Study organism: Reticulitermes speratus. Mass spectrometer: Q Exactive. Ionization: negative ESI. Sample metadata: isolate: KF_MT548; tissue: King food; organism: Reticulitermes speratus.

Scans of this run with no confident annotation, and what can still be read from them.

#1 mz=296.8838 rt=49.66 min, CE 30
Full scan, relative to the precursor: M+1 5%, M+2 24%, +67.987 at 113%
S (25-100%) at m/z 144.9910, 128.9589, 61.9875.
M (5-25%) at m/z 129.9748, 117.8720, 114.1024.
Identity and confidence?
Likely inorganic or metal-containing ion.

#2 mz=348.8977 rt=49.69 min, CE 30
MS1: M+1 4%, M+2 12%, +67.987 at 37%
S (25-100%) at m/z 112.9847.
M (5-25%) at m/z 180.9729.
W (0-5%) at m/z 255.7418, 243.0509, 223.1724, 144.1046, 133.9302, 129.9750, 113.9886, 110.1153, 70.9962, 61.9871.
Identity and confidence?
Likely inorganic or metal-containing ion.

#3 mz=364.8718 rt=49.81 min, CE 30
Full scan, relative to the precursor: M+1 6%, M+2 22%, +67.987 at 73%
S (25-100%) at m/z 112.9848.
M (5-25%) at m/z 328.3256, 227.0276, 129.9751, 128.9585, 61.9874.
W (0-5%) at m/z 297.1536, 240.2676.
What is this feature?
Likely inorganic or metal-containing ion.

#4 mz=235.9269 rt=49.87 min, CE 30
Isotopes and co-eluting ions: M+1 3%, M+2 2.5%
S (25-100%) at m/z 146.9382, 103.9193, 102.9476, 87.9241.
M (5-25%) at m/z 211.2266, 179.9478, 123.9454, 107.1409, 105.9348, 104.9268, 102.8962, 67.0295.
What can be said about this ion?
Likely inorganic or metal-containing ion.

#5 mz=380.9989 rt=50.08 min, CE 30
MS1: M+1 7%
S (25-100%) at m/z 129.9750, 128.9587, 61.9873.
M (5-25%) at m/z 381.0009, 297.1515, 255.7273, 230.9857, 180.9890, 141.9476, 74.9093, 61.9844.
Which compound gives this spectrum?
Likely inorganic or metal-containing ion.

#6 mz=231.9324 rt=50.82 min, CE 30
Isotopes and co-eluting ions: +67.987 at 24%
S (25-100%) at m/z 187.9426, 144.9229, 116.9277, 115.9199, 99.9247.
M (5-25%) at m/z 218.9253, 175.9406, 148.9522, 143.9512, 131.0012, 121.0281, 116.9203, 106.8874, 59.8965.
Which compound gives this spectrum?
Likely inorganic or metal-containing ion.

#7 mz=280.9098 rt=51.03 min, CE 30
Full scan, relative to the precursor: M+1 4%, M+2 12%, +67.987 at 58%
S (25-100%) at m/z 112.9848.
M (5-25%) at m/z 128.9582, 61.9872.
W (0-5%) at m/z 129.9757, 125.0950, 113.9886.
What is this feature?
Likely inorganic or metal-containing ion.

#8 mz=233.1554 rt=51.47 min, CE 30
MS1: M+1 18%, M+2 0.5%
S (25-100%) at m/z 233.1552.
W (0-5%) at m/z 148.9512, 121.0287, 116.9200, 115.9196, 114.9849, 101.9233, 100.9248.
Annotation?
Likely inorganic or metal-containing ion.

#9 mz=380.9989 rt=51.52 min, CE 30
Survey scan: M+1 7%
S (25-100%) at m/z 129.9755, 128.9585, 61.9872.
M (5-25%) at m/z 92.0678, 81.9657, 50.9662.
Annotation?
Likely inorganic or metal-containing ion.

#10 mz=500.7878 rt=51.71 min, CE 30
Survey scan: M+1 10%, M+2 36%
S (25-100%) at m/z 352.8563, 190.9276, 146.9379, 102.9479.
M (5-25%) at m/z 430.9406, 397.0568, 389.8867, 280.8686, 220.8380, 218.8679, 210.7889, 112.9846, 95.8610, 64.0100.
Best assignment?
Likely inorganic or metal-containing ion.

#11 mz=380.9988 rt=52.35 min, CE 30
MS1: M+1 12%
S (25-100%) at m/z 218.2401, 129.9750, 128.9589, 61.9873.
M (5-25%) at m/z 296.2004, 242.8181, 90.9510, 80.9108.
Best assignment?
Likely inorganic or metal-containing ion.

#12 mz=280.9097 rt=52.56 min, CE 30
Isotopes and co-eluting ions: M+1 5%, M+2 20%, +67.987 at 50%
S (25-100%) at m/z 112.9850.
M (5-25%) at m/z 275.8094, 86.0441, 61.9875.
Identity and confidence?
Likely inorganic or metal-containing ion.

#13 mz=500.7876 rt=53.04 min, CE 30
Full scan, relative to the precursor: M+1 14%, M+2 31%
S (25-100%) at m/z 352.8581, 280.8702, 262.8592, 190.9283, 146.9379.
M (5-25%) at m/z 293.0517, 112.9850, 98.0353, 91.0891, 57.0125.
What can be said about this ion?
Likely inorganic or metal-containing ion.

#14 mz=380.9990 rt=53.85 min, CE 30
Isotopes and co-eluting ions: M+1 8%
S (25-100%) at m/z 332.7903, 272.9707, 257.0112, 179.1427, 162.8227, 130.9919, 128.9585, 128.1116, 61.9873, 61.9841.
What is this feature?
Likely inorganic or metal-containing ion.

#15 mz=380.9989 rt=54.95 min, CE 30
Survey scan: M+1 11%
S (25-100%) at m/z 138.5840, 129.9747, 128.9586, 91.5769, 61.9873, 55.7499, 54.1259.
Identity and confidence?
Likely inorganic or metal-containing ion.

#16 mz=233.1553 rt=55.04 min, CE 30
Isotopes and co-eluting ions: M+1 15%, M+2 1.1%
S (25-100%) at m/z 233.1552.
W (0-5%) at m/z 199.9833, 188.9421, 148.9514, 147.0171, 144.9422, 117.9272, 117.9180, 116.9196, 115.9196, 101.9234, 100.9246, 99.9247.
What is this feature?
Likely inorganic or metal-containing ion.

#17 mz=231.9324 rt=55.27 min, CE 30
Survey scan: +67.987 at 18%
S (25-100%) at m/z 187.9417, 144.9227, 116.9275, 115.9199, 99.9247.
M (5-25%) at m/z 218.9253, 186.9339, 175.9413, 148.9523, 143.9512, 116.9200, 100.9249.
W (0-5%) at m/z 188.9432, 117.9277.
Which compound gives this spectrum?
Likely inorganic or metal-containing ion.

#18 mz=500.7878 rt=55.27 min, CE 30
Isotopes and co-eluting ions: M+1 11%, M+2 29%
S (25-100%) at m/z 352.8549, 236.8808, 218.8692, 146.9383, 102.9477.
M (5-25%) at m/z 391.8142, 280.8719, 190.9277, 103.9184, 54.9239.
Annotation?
Likely inorganic or metal-containing ion.

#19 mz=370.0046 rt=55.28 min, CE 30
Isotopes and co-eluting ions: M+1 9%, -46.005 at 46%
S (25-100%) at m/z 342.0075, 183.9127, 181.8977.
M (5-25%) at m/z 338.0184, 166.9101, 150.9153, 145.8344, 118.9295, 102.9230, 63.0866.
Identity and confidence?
Likely inorganic or metal-containing ion.

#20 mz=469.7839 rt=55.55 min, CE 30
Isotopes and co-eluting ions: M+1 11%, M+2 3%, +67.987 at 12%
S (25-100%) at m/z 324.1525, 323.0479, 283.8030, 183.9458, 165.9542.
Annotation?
Likely inorganic or metal-containing ion.

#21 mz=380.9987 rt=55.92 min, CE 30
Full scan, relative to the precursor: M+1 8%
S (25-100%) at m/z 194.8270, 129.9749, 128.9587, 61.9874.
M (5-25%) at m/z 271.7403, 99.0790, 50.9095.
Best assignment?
Likely inorganic or metal-containing ion.

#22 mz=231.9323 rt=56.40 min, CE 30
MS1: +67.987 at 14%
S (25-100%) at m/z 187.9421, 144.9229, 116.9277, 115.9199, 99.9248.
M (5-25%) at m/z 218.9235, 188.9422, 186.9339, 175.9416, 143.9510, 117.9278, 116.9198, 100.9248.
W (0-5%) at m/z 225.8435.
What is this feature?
Likely inorganic or metal-containing ion.

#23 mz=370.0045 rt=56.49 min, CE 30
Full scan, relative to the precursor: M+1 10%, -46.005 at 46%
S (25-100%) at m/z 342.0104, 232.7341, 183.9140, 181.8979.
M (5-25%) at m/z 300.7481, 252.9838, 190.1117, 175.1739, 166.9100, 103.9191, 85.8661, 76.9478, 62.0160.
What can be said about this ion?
Likely inorganic or metal-containing ion.

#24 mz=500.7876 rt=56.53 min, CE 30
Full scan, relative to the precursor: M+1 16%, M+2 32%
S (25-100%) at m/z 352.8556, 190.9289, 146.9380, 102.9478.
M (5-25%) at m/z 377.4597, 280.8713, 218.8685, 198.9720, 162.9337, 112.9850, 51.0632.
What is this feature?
Likely inorganic or metal-containing ion.

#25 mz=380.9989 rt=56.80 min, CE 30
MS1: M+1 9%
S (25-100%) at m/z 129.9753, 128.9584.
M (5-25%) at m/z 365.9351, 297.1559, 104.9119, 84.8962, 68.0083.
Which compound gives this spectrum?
Likely inorganic or metal-containing ion.

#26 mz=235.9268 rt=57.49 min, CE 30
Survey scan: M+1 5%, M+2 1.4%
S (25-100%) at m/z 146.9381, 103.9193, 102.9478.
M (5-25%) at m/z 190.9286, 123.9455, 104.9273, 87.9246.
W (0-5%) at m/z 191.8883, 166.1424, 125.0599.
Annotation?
Likely inorganic or metal-containing ion.

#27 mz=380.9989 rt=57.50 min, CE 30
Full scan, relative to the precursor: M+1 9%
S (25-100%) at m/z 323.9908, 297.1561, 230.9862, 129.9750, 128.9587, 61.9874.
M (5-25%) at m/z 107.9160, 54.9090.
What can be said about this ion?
Likely inorganic or metal-containing ion.

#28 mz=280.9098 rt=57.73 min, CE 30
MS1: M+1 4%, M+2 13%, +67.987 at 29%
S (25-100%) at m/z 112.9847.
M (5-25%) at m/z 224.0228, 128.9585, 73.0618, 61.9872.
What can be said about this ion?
Likely inorganic or metal-containing ion.

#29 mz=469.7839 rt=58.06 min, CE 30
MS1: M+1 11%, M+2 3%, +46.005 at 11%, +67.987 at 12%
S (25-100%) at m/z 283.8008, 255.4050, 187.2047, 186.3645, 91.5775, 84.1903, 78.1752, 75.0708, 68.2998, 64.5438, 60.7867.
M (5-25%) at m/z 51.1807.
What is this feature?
Likely inorganic or metal-containing ion. This scan alone may not settle the call.
